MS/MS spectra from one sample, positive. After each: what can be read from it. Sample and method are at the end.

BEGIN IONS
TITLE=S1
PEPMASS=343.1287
108.0204 7
123.0102 17
125.0211 10
137.0229 10 C7H5O3+
140.0456 17
153.0576 10
155.0671 7 C3H11N2O5+
181.0496 100 C9H9O4+
182.0520 10
225.1134 7
END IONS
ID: Tentative composition C18H19N2O5+. Confidence 0.86. RT = 192 s

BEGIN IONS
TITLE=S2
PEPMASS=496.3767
52.9022 11
124.9990 35 C2H6O4P+
125.1006 12
184.0734 100 C5H15NO4P+
205.1294 11
249.1908 10
291.1945 11
314.2751 10
493.2895 19
494.3185 14
END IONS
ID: Tentative composition C25H55NO6P+. Class: Glycerophospholipids. Confidence 0.83. RT = 332 s

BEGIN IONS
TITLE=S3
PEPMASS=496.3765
98.9847 5 H4O4P+
104.1068 18 C5H14NO+
124.9998 32 C2H6O4P+
166.0638 7
184.0731 100 C5H15NO4P+
185.0759 6
258.1092 4
259.1159 3
313.2706 5
478.3298 3
END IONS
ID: Tentative composition C25H55NO6P+. Class: Glycerophospholipids. Confidence 0.81. RT = 337 s

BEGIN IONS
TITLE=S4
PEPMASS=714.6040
95.0830 8
250.2539 16 C17H32N+
262.2523 100 C18H32N+
263.2566 33
272.2617 10
280.2648 13
461.2862 8
516.4738 14
696.5441 9
712.0040 7
END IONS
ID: Tentative composition C45H80NO5+. Confidence 0.59. RT = 486 s

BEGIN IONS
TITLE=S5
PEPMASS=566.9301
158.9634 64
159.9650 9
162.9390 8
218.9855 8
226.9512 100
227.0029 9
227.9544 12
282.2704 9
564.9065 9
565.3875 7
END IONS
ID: Reads as inorganic or metal-containing ion. Confidence 0.65. RT = 575 s

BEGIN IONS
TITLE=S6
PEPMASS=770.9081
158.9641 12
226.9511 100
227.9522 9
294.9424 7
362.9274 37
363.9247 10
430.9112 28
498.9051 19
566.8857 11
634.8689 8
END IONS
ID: Reads as salt cluster ion (C12H22O20P2Na8K+). Confidence 0.59. RT = 575 s

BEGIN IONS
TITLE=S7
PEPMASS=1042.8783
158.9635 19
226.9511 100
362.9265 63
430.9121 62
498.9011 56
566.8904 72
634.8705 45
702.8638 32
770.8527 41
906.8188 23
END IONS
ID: Reads as salt cluster ion (C18H32O28P2Na9K2+). Confidence 0.57. RT = 576 s

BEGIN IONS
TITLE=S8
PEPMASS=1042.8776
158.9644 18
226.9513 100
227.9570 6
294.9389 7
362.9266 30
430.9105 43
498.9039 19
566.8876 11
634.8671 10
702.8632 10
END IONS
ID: Reads as salt cluster ion (C18H30O28S2Na9K2+). Confidence 0.53. RT = 577 s

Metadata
Source given for the study: LapTop
MS platform: maXis
Study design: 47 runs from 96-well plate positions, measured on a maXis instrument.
Project: LapTop v2
